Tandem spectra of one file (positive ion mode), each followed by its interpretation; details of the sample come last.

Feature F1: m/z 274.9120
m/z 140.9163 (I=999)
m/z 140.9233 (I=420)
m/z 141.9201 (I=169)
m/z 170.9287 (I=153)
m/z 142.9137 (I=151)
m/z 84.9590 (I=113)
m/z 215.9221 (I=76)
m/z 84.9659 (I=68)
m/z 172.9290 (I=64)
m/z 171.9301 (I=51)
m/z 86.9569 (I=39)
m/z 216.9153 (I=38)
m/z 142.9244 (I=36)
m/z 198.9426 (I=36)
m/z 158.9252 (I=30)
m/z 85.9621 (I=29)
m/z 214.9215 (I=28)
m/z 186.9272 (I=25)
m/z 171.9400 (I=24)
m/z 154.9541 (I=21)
Likely inorganic or metal-containing ion. Eluted at 0.3 min.

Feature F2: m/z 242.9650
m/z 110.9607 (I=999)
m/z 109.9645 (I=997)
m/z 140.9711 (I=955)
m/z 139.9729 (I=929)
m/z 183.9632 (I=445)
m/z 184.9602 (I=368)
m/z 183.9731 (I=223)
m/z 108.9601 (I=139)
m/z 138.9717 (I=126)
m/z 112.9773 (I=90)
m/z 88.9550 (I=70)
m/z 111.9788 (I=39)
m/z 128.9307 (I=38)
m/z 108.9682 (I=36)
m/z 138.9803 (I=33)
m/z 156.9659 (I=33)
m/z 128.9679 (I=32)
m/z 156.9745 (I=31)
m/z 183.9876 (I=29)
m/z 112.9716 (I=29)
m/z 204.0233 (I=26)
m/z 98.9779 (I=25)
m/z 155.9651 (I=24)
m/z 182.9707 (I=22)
Likely inorganic or metal-containing ion. Eluted at 0.3 min.

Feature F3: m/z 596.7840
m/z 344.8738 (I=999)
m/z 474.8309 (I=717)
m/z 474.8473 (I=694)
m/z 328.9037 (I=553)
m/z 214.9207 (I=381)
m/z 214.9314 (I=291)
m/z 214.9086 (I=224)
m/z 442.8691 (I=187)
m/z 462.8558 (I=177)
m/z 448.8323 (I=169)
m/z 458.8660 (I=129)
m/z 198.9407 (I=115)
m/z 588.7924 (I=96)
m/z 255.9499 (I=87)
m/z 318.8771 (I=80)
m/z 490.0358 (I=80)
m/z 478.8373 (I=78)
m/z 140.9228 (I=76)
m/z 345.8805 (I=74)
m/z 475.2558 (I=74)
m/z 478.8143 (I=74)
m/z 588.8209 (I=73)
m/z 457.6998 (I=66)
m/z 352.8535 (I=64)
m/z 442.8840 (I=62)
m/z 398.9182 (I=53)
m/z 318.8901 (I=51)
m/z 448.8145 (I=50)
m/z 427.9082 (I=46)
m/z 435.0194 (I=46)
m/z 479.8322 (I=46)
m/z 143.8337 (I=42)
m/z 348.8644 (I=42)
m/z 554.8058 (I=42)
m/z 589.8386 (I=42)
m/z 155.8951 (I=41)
Likely inorganic or metal-containing ion. Eluted at 0.4 min.

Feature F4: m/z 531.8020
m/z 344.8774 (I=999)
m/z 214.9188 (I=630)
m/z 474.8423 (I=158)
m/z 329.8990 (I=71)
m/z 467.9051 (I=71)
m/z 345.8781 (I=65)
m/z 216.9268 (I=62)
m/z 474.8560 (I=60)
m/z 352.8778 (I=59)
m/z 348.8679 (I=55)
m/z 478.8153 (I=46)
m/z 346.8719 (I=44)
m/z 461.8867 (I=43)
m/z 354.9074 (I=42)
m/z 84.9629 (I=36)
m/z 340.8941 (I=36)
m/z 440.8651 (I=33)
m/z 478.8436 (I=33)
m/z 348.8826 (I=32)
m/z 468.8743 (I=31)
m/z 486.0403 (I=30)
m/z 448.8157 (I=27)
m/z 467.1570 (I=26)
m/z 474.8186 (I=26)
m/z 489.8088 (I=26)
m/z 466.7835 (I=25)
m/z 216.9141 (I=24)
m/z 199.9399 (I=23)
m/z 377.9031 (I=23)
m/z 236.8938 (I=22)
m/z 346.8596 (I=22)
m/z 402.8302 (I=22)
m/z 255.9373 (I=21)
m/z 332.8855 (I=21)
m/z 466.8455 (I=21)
Likely inorganic or metal-containing ion. Eluted at 0.4 min.

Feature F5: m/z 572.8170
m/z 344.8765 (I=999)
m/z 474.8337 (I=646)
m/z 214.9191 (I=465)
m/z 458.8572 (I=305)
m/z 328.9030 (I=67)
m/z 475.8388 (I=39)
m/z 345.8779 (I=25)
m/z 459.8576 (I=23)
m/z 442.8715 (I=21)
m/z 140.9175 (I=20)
Likely inorganic or metal-containing ion. Eluted at 0.4 min.

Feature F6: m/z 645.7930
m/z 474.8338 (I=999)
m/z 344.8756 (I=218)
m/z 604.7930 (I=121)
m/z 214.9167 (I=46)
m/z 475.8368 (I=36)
Likely inorganic or metal-containing ion. Eluted at 0.4 min.

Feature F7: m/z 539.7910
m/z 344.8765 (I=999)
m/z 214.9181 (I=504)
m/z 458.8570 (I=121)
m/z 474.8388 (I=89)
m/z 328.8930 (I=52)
Likely inorganic or metal-containing ion. Eluted at 0.4 min.

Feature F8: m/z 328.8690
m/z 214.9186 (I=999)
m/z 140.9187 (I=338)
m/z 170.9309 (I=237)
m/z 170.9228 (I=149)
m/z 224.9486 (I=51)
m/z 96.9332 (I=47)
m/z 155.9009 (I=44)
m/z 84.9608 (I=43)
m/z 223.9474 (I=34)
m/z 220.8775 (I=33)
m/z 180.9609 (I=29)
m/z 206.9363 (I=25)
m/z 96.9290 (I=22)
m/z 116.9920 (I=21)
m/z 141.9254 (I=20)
Likely inorganic or metal-containing ion. Eluted at 0.4 min.

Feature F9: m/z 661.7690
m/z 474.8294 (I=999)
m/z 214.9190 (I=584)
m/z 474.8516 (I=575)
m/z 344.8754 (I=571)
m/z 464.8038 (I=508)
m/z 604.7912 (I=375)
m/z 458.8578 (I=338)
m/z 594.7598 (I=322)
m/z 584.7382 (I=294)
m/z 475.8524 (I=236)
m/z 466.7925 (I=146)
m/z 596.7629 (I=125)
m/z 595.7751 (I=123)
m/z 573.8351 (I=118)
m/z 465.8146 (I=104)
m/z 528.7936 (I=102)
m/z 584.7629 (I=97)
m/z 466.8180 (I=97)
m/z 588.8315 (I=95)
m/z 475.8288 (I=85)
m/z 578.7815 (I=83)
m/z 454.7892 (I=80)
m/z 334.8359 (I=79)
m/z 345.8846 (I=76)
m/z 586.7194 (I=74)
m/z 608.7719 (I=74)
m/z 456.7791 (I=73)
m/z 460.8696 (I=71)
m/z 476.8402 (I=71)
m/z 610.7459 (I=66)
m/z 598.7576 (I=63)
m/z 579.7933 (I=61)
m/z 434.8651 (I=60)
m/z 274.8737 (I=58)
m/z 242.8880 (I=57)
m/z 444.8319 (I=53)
Likely inorganic or metal-containing ion. Eluted at 0.4 min.

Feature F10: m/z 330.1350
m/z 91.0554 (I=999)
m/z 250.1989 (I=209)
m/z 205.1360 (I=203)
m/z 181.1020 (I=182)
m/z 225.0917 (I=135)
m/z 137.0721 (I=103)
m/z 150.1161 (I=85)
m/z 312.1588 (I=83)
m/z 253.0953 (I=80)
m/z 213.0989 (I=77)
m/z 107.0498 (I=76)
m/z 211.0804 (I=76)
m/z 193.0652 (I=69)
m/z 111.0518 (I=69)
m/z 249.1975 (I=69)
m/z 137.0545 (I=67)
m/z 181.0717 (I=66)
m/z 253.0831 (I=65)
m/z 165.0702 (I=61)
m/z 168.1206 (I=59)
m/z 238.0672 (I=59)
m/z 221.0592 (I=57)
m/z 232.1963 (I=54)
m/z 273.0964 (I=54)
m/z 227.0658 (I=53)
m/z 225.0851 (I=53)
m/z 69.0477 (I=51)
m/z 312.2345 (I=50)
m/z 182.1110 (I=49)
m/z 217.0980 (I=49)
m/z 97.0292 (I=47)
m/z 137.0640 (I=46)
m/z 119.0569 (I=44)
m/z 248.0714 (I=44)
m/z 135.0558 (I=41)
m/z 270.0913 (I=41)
Ion formula probably C18H20NO5+. Eluted at 4.0 min.
Peaks:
91.0554: C7H7+
97.0292: C5H5O2+
107.0498: C7H7O+
165.0702: C13H9+
181.1020: C14H13+
193.0652: C14H9O+
221.0592: C15H9O2+
225.0917: C15H13O2+
248.0714: C16H10NO2+ (loss of C2H10O3)

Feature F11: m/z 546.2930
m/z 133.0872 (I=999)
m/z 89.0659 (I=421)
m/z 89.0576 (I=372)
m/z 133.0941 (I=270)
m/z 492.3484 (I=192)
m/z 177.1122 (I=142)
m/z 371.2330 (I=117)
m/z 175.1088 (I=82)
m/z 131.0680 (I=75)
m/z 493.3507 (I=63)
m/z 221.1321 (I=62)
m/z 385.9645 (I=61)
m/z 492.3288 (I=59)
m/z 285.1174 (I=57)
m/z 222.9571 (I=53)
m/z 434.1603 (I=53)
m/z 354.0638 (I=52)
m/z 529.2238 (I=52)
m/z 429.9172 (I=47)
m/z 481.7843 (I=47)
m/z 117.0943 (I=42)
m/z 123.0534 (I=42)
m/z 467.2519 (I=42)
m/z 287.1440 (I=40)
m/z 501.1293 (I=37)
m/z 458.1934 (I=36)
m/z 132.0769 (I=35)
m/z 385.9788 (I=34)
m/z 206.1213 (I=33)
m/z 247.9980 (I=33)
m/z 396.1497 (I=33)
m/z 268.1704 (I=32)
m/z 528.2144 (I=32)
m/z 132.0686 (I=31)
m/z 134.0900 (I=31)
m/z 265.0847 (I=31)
Ion formula probably C27H40N5O7+. This spectrum alone may not be enough to confirm it. Eluted at 4.3 min.
Peaks:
175.1088: C7H15N2O3+
221.1321: C17H17+
285.1174: C11H17N4O5+
371.2330: C22H31N2O3+

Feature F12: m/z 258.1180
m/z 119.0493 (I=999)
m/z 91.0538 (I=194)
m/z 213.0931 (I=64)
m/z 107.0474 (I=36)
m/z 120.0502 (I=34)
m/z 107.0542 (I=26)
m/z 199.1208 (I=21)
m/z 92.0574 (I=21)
Ion formula probably C12H20NO3S+. Eluted at 4.4 min.
Peaks:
91.0538: C7H7+
119.0493: C8H7O+
213.0931: C11H17O2S+ (loss of CH3NO)

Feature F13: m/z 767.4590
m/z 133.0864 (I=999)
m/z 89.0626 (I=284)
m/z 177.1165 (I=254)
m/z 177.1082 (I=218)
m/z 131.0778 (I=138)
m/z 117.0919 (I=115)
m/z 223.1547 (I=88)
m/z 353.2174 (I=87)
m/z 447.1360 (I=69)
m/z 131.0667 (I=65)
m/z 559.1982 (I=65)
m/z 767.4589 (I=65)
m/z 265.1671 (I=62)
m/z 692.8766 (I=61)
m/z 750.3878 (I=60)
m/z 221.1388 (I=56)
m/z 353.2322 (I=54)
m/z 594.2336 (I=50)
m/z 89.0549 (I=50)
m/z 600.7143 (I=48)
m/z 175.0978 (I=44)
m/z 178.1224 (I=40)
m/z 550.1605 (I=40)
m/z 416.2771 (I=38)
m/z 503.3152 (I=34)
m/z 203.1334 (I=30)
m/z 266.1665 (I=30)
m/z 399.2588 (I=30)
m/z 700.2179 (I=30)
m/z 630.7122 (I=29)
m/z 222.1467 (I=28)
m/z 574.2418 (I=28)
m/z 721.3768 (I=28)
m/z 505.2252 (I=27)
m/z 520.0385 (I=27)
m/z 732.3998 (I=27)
Likely HO-PEG17-OH, OCCOCCOCCOCCOCCOCCOCCOCCOCCOCCOCCOCCOCCOCCOCCOCCOCCO (C34H70O18, [M+H]+). Eluted at 5.0 min.
Peaks:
117.0919: C6H13O2+
133.0864: C6H13O3+
175.0978: C8H15O4+
221.1388: C10H21O5+
223.1547: C10H23O5+
265.1671: C12H25O6+
353.2174: C16H33O8+
353.2322: C20H33O5+
767.4589: C34H71O18+ precursor
Candidates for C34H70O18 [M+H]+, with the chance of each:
HO-PEG17-OH, OCCOCCOCCOCCOCCOCCOCCOCCOCCOCCOCCOCCOCCOCCOCCOCCOCCO 85%
not listed 15%

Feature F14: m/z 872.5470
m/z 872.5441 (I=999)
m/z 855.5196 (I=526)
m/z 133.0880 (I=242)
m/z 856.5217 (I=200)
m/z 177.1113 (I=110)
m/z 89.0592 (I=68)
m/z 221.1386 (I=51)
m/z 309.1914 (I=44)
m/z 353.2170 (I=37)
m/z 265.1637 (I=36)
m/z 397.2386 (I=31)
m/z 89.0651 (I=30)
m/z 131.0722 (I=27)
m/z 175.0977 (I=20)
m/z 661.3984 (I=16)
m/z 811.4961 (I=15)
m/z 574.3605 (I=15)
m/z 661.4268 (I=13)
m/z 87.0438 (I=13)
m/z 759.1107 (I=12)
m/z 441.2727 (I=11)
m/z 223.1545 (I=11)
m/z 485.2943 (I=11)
Ion formula probably C38H82NO20+. Eluted at 5.2 min.
Peaks:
89.0592: C4H9O2+
177.1113: C8H17O4+
221.1386: C10H21O5+
265.1637: C12H25O6+
309.1914: C14H29O7+
353.2170: C16H33O8+
397.2386: C25H33O4+
855.5196: C38H79O20+ (loss of NH3)
872.5441: C38H82NO20+ precursor

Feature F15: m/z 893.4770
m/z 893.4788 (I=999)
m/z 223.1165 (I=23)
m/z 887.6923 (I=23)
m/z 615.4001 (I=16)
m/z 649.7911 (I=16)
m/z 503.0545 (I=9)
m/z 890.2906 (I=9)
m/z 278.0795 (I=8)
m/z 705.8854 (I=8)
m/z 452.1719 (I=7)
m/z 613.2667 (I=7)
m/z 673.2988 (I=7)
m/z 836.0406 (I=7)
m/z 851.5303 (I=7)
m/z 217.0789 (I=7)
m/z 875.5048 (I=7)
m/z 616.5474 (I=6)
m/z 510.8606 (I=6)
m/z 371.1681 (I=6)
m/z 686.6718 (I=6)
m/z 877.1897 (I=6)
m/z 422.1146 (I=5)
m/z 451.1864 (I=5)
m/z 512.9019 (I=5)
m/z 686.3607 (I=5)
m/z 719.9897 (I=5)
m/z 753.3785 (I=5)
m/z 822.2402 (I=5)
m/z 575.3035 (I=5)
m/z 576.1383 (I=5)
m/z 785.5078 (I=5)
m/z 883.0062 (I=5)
Ion formula probably C38H78KO20+. This ion alone may not settle the call. Eluted at 5.3 min.

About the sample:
Source given for the study: cover crops
Preparation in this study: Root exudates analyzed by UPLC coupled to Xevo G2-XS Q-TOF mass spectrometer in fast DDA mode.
Material: root exudate
Study: CoverCrop RootExudates LCMS/MS DDA
Keywords: cover crops
